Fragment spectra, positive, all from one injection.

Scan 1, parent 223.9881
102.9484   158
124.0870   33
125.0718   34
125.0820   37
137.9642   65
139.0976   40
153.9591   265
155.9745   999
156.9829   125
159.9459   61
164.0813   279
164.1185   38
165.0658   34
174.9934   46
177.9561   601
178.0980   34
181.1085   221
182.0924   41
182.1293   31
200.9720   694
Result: Likely inorganic or metal-containing ion. (p = 0.80). Retention 11.7 min.

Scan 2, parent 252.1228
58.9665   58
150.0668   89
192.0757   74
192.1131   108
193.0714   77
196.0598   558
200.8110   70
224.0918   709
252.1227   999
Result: [M+H]+ of C13H17NO4; best candidate, uncertain: CCOC(=O)c1cc(C(=O)OCC)c(C)nc1C. (p = 0.55). Retention 11.7 min.
Ranked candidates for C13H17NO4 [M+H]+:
  0.55 CCOC(=O)c1cc(C(=O)OCC)c(C)nc1C
  0.45 not listed
Assigned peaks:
  150.0668: C9H10O2+•
  196.0598: C9H10NO4+ (C4H8 lost)
  224.0918: C11H14NO4+ (C2H4 lost)
  252.1227: C13H18NO4+ (precursor)

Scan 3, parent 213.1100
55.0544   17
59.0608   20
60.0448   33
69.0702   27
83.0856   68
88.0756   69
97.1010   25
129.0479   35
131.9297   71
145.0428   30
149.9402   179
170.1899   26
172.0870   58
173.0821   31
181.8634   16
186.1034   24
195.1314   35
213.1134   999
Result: Small ions: 97.1010 C7H13+, 88.0756 C4H10NO+, 83.0856 C6H11+, 69.0702 C5H9+, 60.0448 C2H6NO+, 59.0608 C2H7N2+, 55.0544 C4H7+. No formula scored well. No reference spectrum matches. Retention 11.7 min.

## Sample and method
Organism: Mus musculus
Mass spectrometer: Q Exactive
Time: surgery
Strain: C57BL/6N
Sleep: sleep deprivation
Extract: methanol-water (1:1)
Latitude and longitude as deposited: 42.06 N, 87.67 W
Material: stool
Treatment: MV
Method: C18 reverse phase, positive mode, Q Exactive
Project: ONR Primary - Stool
